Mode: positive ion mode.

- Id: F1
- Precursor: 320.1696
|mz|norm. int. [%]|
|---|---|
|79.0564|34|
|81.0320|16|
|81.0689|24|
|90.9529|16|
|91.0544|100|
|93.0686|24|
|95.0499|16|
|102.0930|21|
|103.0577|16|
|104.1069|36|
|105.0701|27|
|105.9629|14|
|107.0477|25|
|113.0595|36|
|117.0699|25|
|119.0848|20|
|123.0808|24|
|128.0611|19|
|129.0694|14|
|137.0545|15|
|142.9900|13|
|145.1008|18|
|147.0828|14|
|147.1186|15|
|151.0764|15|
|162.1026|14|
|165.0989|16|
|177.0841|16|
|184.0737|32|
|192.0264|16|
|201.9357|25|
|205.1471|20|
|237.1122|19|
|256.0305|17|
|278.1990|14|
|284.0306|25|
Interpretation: Small ions: 162.1026 C9H12N3+, 151.0764 C9H11O2+, 123.0808 C8H11O+, 117.0699 C9H9+, 105.0701 C8H9+, 104.1069 C5H14NO+, 95.0499 C6H7O+, 91.0544 C7H7+. Possible markers: 104.1069 (choline), 91.0544 (benzyl or tropylium). Ranked ion formulas (unconfirmed): C14H26NO7+ (score 0.17, explains 54%). tR 3.8 min.

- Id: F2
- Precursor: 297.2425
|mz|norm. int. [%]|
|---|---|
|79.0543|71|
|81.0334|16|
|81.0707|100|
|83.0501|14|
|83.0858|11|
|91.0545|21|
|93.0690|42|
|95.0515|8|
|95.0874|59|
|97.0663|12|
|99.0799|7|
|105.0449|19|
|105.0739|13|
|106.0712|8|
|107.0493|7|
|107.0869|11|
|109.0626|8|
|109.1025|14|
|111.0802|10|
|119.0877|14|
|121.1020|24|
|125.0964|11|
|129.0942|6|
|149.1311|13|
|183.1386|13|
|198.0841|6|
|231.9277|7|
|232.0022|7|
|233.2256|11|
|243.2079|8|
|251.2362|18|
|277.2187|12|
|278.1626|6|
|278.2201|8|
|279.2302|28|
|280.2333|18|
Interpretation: The ion is C18H33O3+. A better scan would help confirm this. tR 3.8 min.
Assigned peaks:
  183.1386: C11H19O2+ loss of C7H14O
  125.0964: C8H13O+ loss of C10H20O2
  121.1020: C9H13+ loss of C9H20O3
  111.0802: C7H11O+ loss of C11H22O2
  109.1025: C8H13+ loss of C10H20O3
  107.0869: C8H11+ loss of C10H22O3
  107.0493: C7H7O+ loss of C11H26O2
  99.0799: C6H11O+ loss of C12H22O2
  91.0545: C7H7+
  83.0858: C6H11+
  83.0501: C5H7O+
  81.0707: C6H9+
  81.0334: C5H5O+
  79.0543: C6H7+

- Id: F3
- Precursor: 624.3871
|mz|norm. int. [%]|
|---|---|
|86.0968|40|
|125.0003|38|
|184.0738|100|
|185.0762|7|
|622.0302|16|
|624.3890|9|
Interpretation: A weak lead: PC 22:1;O2, C30H58NO10P, [M+H]+. tR 3.8 min.
Assigned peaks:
  624.3890: C30H59NO10P+ precursor
  184.0738: C5H15NO4P+
  125.0003: C2H6O4P+
  86.0968: C5H12N+

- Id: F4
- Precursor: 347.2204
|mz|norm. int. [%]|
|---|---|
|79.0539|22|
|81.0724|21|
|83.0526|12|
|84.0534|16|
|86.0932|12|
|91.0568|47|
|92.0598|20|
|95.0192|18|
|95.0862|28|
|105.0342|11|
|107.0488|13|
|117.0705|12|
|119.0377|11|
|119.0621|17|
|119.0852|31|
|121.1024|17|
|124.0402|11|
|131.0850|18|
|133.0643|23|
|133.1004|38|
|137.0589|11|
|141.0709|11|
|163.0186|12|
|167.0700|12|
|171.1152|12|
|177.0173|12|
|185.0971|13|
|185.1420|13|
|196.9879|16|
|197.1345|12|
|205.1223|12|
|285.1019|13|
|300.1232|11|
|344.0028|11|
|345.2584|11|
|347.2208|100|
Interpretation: The ion is C21H31O4+. A better scan would help confirm this. tR 3.9 min.

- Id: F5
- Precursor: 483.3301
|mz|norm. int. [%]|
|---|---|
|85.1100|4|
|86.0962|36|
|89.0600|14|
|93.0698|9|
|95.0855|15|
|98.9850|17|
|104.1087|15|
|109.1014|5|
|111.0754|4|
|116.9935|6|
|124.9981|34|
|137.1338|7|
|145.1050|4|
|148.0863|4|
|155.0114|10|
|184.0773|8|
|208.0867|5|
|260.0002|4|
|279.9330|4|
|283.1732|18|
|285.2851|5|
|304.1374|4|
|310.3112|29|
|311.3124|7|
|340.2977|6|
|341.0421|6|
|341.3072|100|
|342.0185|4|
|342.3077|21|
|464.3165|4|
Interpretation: Small ions: 95.0855 C7H11+, 93.0698 C7H9+, 89.0600 C4H9O2+, 86.0962 C5H12N+. Possible markers: 86.0962 (leucine or isoleucine immonium). tR 4.0 min.

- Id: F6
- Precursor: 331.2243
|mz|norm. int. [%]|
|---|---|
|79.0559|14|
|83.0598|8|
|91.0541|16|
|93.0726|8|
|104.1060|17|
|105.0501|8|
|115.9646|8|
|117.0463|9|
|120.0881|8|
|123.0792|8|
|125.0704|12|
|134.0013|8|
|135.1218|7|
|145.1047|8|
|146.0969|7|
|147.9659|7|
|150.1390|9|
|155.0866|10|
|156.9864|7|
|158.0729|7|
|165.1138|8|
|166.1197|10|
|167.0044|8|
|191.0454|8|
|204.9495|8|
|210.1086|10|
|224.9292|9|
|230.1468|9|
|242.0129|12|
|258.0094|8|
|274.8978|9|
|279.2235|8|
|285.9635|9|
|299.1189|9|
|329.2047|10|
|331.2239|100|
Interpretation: The ion is C19H32NaO3+. Another ion of the same compound would help confirm this. tR 4.0 min.

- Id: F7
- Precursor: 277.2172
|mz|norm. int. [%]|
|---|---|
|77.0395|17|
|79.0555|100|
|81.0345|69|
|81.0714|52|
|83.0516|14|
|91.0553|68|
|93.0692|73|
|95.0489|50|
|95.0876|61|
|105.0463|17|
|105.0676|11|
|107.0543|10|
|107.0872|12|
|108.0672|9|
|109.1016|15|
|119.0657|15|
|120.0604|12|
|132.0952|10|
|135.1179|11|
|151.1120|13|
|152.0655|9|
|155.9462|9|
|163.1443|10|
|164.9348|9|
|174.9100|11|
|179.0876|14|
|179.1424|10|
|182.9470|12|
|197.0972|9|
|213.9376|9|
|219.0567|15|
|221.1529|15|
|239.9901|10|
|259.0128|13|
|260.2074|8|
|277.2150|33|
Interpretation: The ion is C18H29O2+. A better scan would help confirm this. tR 4.0 min.

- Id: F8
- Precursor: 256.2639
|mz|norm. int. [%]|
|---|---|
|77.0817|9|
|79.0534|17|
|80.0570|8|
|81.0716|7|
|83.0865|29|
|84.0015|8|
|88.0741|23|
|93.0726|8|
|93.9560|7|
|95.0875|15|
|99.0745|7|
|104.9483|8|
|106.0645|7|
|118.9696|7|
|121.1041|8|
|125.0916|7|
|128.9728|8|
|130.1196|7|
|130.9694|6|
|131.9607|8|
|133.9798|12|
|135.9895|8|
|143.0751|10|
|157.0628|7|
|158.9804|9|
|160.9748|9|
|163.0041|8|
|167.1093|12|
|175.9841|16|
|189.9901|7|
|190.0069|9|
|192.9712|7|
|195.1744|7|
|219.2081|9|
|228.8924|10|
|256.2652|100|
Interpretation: Best ion formula, uncertain: C16H34NO+. tR 4.1 min.

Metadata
Source: Mus musculus
Acquired on: maXis
Sample: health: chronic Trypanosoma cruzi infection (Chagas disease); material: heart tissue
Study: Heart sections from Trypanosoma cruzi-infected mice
